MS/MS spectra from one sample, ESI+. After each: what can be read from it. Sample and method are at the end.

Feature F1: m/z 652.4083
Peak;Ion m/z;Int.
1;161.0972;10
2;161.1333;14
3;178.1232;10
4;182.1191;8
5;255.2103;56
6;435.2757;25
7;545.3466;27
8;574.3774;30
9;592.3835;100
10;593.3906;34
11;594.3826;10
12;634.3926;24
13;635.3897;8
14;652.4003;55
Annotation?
Losses from the precursor: C2H4O2 to 592.3835. Low-mass fragments fit 161.1333 C12H17+. tR 130 s.

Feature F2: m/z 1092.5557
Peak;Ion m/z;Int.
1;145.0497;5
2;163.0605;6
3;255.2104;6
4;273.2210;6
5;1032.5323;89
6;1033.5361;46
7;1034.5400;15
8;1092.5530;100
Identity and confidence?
Best ion formula, uncertain: C52H86NO23+. Estimated probability 0.53. tR 163 s.
Fragment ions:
145.0497 C6H9O4+
163.0605 C6H11O5+
255.2104 C19H27+
273.2210 C19H29O+
1032.5323 C50H82NO21+ (loss of C2H4O2)
1092.5530 C52H86NO23+ (precursor)
Possible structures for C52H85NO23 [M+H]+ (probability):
CC(=O)OC1CC(C)CNC12OC1CC3C4CCC5CC(OC6OC(CO)C(OC7OC(CO)C(O)C(OC8OCC(O)C(O)C8O)C7OC7OC(CO)C(O)C(O)C7O)C(O)C6O)CCC5(C)C4CCC3(C)C1C2C, p=0.40
other, p=0.60

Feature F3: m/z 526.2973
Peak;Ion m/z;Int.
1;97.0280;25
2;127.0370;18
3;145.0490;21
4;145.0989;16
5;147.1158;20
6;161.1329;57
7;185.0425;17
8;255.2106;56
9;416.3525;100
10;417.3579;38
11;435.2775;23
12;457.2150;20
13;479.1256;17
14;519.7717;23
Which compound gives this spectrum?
Low-mass fragments fit 161.1329 C12H17+. tR 137 s.

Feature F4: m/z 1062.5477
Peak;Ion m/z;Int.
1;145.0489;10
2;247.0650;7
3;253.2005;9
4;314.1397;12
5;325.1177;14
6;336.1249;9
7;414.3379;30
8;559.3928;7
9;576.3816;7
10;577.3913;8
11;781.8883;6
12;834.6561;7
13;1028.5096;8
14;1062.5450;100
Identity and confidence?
Best ion formula, uncertain: C51H84NO22+. Estimated probability 0.81. tR 155 s.
Fragment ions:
145.0489 C6H9O4+
247.0650 C6H15O10+
314.1397 C18H20NO4+
325.1177 C15H19NO7+•
336.1249 C20H18NO4+
414.3379 C27H44NO2+
1028.5096 C50H78NO21+ (loss of CH6O)
1062.5450 C51H84NO22+ (precursor)

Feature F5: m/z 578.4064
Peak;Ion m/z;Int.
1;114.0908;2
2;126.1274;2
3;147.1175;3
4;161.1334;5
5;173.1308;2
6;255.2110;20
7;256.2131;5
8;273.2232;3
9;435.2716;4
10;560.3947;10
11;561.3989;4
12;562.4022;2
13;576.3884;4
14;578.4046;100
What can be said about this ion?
Likely CC1CCC2(NC1)OC1CC3C4CCC5CC(OC6OC(CO)C(O)C(O)C6O)CCC5(C)C4CCC3(C)C1C2C or a close isomer (C33H55NO7, [M+H]+). Estimated probability 0.71. tR 135 s.
Fragment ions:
114.0908 C6H12NO+
126.1274 C8H16N+
147.1175 C11H15+
161.1334 C12H17+
255.2110 C19H27+
273.2232 C19H29O+
435.2716 C25H39O6+
560.3947 C33H54NO6+ (loss of H2O)
578.4046 C33H56NO7+ (precursor)
Possible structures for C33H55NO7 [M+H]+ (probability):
CC1CCC2(NC1)OC1CC3C4CCC5CC(OC6OC(CO)C(O)C(O)C6O)CCC5(C)C4CCC3(C)C1C2C, p=0.71
other, p=0.29

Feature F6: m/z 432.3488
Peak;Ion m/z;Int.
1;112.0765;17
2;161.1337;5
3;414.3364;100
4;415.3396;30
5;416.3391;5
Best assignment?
Tentatively CC1CNC2C(C)C3C(CC4C5CCC6CC(O)CCC6(C)C5CCC43C)OC2(O)C1 or a related isomer (C27H45NO3, [M+H]+). Estimated probability 0.51. tR 99 s.
Fragment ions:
112.0765 C6H10NO+
161.1337 C12H17+
414.3364 C27H44NO2+ (loss of H2O)
Possible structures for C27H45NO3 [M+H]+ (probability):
CC1CNC2C(C)C3C(CC4C5CCC6CC(O)CCC6(C)C5CCC43C)OC2(O)C1, p=0.19
CC1CNC2(CC1O)OC1CC3C4CCC5CC(O)CCC5(C)C4CCC3(C)C1C2C, p=0.06
Peimine, CC1CCC2N(C1)CC1C3CC4C(CC(O)C5CC(O)CCC54C)C3CCC1C2(C)O, p=0.03
other, p=0.72

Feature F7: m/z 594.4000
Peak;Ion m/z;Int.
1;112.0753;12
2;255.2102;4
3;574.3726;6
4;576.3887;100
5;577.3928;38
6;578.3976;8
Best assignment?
Best ion formula, uncertain: C33H56NO8+. Estimated probability 0.77. tR 98 s.
Fragment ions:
112.0753 C6H10NO+
255.2102 C19H27+
576.3887 C33H54NO7+ (loss of H2O)

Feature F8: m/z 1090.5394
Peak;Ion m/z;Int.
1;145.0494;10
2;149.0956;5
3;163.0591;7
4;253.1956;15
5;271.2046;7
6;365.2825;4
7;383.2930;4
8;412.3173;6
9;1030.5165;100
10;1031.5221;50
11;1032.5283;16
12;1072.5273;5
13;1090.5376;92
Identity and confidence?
C52H84NO23+; most likely C52H83NO23 as [M+H]+. No structure assigned. Estimated probability 0.82. tR 157 s.
Fragment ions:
145.0494 C6H9O4+
149.0956 C10H13O+
163.0591 C6H11O5+
253.1956 C19H25+
271.2046 C19H27O+
365.2825 C26H37O+
383.2930 C26H39O2+
1030.5165 C50H80NO21+ (loss of C2H4O2)
1072.5273 C52H82NO22+ (loss of H2O)
1090.5376 C52H84NO23+ (precursor)
Possible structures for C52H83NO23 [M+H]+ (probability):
CC(=O)OC1CC(C)CNC12OC1CC3C4CC=C5CC(OC6OC(CO)C(OC7OC(CO)C(O)C(OC8OCC(O)C(O)C8O)C7OC7OC(CO)C(O)C(O)C7O)C(O)C6O)CCC5(C)C4CCC3(C)C1C2C (in silico), p=0.20
other, p=0.80

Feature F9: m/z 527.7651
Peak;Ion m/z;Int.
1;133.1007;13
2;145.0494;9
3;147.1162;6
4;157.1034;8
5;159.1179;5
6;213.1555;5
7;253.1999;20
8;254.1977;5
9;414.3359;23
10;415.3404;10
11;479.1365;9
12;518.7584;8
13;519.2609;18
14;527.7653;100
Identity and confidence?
Low-mass fragments fit 159.1179 C12H15+, 133.1007 C10H13+. tR 155 s.

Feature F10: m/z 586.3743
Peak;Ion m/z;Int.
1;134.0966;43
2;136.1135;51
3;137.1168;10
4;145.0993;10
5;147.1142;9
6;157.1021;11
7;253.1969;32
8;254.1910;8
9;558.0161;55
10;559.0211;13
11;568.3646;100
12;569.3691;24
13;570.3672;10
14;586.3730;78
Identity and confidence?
C34H52NO7+; most likely C34H51NO7 as [M+H]+. No structure assigned. Estimated probability 0.74. tR 140 s.
Fragment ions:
134.0966 C9H12N+
157.1021 C12H13+
253.1969 C19H25+
254.1910 C18H24N+
568.3646 C34H50NO6+ (loss of H2O)
586.3730 C34H52NO7+ (precursor)

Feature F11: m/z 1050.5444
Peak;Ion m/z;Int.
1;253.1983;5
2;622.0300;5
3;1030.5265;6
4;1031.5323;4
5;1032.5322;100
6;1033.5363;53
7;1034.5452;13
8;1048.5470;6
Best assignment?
C50H84NO22+; most likely C50H83NO22 as [M+H]+. No structure assigned. A better scan would help confirm this. Estimated probability 0.77. tR 99 s.
Fragment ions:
1032.5322 C50H82NO21+ (loss of H2O)
Possible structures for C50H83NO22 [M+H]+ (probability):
Lycoperoside H, CC1CNC2C(C)C3C(CC4C5CCC6CC(OC7OC(CO)C(OC8OC(CO)C(O)C(OC9OCC(O)C(O)C9O)C8OC8OC(CO)C(O)C(O)C8O)C(O)C7O)CCC6(C)C5CCC43C)OC2(O)C1, p=0.13
CC1CNC2(OC3CC4C5CCC6CC(OC7OC(CO)C(OC8OC(CO)C(O)C(OC9OCC(O)C(O)C9O)C8OC8OC(CO)C(O)C(O)C8O)C(O)C7O)CCC6(C)C5CCC4(C)C3C2C)C(O)C1 (in silico), p=0.11
other, p=0.76

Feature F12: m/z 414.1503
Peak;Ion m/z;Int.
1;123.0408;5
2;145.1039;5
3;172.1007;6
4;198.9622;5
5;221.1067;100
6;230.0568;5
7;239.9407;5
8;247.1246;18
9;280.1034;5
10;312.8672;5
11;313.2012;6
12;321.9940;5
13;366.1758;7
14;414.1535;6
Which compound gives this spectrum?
C21H24N3O4S+; most likely C21H23N3O4S as [M+H]+. No structure assigned. Estimated probability 0.82. tR 101 s.
Fragment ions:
123.0408 C2H7N2O4+
145.1039 C8H17S+
221.1067 C15H13N2+
230.0568 C11H8N3O3+
247.1246 C17H15N2+

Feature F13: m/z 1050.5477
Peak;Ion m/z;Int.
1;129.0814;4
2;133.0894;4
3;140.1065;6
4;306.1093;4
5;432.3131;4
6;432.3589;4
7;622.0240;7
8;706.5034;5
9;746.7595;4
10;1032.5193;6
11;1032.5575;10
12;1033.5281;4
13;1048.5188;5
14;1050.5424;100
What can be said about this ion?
Best ion formula, uncertain: C50H84NO22+. A better scan would help confirm this. Estimated probability 0.70. tR 127 s.
Fragment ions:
306.1093 C16H18O6+•
432.3131 C26H42NO4+
432.3589 C28H48O3+•
706.5034 C41H70O9+•
1032.5193 C50H80O22+•
1033.5281 C50H81O22+ (loss of NH3)
1050.5424 C50H84NO22+ (precursor)

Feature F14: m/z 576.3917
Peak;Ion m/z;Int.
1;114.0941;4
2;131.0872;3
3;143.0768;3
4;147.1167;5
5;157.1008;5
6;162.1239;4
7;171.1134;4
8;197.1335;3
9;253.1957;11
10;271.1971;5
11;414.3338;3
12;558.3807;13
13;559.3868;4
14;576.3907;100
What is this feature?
Ion formula C33H54NO7+; adduct and structure open. tR 131 s.

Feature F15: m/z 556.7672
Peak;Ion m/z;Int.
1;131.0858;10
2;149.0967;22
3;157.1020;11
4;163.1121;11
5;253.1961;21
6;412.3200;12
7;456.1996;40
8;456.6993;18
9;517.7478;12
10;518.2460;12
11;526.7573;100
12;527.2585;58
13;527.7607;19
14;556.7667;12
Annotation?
Losses from the precursor: CH2O to 526.7573. Low-mass fragments fit 157.1020 C12H13+, 149.0967 C10H13O+, 131.0858 C10H11+. tR 156 s.

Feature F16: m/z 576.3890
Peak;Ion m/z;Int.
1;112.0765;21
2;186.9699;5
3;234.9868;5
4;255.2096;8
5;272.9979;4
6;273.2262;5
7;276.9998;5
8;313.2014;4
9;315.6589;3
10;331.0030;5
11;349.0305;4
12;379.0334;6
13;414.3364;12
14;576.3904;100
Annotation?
Best ion formula, uncertain: C33H54NO7+. A better scan would help confirm this. tR 97 s.

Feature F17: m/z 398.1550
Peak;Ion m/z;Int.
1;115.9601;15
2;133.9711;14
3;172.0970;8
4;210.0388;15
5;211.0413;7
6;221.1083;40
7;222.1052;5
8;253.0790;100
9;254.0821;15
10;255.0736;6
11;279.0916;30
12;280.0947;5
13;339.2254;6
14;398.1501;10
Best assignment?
Likely O=C(O)COCCN1CCN(C2=Nc3ccccc3Sc3ccccc32)CC1 (C21H23N3O3S, [M+H]+). Estimated probability 0.71. tR 150 s.
Fragment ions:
172.0970 C8H14NO3+
210.0388 C13H8NS+ from *C1=Nc2ccccc2Sc2ccccc21
221.1083 C15H13N2+
222.1052 C11H16N3S+
253.0790 C15H13N2S+
279.0916 C20H11N2+
398.1501 C21H24N3O3S+ (precursor)
Possible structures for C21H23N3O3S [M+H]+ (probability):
O=C(O)COCCN1CCN(C2=Nc3ccccc3Sc3ccccc32)CC1, p=0.71
other, p=0.29

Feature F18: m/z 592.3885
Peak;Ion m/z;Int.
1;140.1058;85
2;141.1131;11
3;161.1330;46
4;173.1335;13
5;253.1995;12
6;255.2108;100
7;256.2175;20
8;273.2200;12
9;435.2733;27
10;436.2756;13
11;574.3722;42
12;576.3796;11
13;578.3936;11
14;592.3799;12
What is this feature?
C33H54NO8+; most likely C33H53NO8 as [M+H]+. No structure assigned. Estimated probability 0.89. tR 149 s.
Fragment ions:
161.1330 C12H17+
173.1335 C13H17+
255.2108 C19H27+
256.2175 C19H28+•
273.2200 C19H29O+
435.2733 C25H39O6+
574.3722 C33H52NO7+ (loss of H2O)
592.3799 C33H54NO8+ (precursor)
Possible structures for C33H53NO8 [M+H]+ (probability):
CC1CNC2(OC3CC4C5CCC6CC(OC7OC(CO)C(O)C(O)C7O)CCC6(C)C5CCC4(C)C3C2C)C(=O)C1 (in silico), p=0.11
CC1CN=C(C(C)C2CCC3C4CC(O)C5CC(OC6OC(CO)C(O)C(O)C6O)CCC5(C)C4CCC23C)CC1=O (in silico), p=0.04
other, p=0.85

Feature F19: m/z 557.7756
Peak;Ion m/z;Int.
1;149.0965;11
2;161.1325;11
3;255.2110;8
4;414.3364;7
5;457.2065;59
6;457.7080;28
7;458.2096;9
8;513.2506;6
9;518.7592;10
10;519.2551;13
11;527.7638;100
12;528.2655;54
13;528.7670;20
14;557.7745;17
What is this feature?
Losses from the precursor: CH2O to 527.7638. Low-mass fragments fit 161.1325 C12H17+. tR 163 s.

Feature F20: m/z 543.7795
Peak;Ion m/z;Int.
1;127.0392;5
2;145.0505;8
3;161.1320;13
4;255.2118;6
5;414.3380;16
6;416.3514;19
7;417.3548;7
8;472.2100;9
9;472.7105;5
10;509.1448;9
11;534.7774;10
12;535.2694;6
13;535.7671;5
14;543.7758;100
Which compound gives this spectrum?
Low-mass fragments fit 161.1320 C12H17+. tR 161 s.

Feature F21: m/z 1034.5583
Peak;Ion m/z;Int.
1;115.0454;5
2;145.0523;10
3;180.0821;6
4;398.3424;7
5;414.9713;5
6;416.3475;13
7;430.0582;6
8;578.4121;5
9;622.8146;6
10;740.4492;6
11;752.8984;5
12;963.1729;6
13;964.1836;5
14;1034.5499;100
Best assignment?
[M+H]+ of C50H83NO21: Tomatine, CC1CCC2(NC1)OC1CC3C4CCC5CC(OC6OC(CO)C(OC7OC(CO)C(O)C(OC8OCC(O)C(O)C8O)C7OC7OC(CO)C(O)C(O)C7O)C(O)C6O)CCC5(C)C4CCC3(C)C1C2C, or an isomer much like it. tR 137 s.

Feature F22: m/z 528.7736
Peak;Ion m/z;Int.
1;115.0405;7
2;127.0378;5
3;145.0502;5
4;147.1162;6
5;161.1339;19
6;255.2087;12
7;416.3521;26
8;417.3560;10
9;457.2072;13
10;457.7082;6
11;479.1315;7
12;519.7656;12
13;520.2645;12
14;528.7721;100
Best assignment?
Not annotated. tR 135 s.

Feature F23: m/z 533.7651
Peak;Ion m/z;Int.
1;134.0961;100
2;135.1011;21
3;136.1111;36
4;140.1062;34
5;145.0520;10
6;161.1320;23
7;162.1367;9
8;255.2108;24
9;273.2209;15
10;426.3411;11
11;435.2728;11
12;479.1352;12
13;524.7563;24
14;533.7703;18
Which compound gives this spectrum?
Low-mass fragments fit 161.1320 C12H17+, 134.0961 C9H12N+. tR 145 s.

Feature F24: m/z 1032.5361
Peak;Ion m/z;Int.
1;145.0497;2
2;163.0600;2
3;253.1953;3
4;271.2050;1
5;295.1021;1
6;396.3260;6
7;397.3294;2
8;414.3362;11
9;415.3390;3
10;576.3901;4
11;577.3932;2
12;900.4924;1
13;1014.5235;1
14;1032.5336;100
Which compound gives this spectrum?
Tentatively CC1CC(O)C2C(C)C3C(CC4C5CC=C6CC(OC7OC(CO)C(OC8OC(CO)C(O)C(OC9OCC(O)C(O)C9O)C8OC8OC(CO)C(O)C(O)C8O)C(O)C7O)CCC6(C)C5CCC43C)N2C1 or a related isomer (C50H81NO21, [M+H]+). Estimated probability 0.52. tR 159 s.
Fragment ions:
145.0497 C6H9O4+
163.0600 C6H11O5+
253.1953 C19H25+
271.2050 C19H27O+
295.1021 C11H19O9+
396.3260 C27H42NO+
414.3362 C27H44NO2+
576.3901 C33H54NO7+
900.4924 C45H74NO17+
1014.5235 C50H80NO20+ (loss of H2O)
1032.5336 C50H82NO21+ (precursor)
Possible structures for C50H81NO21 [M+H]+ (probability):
Dehydrotomatine, CC1CCC2(NC1)OC1CC3C4CC=C5CC(OC6OC(CO)C(OC7OC(CO)C(O)C(OC8OCC(O)C(O)C8O)C7OC7OC(CO)C(O)C(O)C7O)C(O)C6O)CCC5(C)C4CCC3(C)C1C2C, p=0.29
CC1CCC2(C)C(=NC1)OC1CC3C4CCC5CC(OC6OC(CO)C(OC7OC(CO)C(O)C(OC8OCC(O)C(O)C8O)C7OC7OC(CO)C(O)C(O)C7O)C(O)C6O)CCC5(C)C4CCC3(C)C12, p=0.09
CC1CC(O)C2C(C)C3C(CC4C5CC=C6CC(OC7OC(CO)C(OC8OC(CO)C(O)C(OC9OCC(O)C(O)C9O)C8OC8OC(CO)C(O)C(O)C8O)C(O)C7O)CCC6(C)C5CCC43C)N2C1, p=0.06
other, p=0.56

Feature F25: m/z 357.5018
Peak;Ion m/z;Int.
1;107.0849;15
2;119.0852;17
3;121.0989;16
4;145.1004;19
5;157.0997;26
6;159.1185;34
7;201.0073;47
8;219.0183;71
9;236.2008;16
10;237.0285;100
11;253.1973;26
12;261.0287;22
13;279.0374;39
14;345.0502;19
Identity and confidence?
Low-mass fragments fit 119.0852 C9H11+. tR 161 s.

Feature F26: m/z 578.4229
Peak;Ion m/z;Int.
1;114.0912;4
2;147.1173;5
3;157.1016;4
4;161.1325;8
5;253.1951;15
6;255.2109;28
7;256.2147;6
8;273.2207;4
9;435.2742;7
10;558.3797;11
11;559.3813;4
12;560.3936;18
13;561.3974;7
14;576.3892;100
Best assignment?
Best ion formula, uncertain: C30H61NO7P+. This spectrum alone may not be enough to confirm it. tR 162 s.

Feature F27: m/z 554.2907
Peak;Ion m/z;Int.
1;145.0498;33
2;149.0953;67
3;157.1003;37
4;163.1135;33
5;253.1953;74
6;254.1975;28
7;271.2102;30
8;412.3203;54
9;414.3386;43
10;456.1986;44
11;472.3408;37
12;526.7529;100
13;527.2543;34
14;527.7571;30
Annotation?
No confident match or formula. tR 158 s.

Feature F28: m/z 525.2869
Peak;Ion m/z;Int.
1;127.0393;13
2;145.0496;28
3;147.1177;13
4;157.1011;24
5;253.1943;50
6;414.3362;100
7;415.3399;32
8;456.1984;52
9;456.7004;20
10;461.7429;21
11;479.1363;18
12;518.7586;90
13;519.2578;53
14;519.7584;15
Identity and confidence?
Low-mass fragments fit 157.1011 C12H13+, 147.1177 C11H15+. tR 160 s.

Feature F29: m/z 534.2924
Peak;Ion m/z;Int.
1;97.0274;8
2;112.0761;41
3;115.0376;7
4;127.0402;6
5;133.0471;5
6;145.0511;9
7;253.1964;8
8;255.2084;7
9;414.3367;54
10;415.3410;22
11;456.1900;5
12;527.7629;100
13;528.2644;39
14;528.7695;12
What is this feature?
Best ion formula, uncertain: C25H44NO11+. Some main peaks are unassigned, so the spectrum may be mixed. tR 99 s.

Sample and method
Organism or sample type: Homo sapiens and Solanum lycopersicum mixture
Mass spectrometer: maXis
Preparation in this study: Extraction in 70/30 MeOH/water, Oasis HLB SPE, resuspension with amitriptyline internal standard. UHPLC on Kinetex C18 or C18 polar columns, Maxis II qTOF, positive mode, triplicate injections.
This injection: extract: 70/30 methanol/water, SPE Oasis HLB; material: mixture of human serum (NIST SRM 1950), human fecal extracts and tomato seedling extract; serum percent: 25
Dataset: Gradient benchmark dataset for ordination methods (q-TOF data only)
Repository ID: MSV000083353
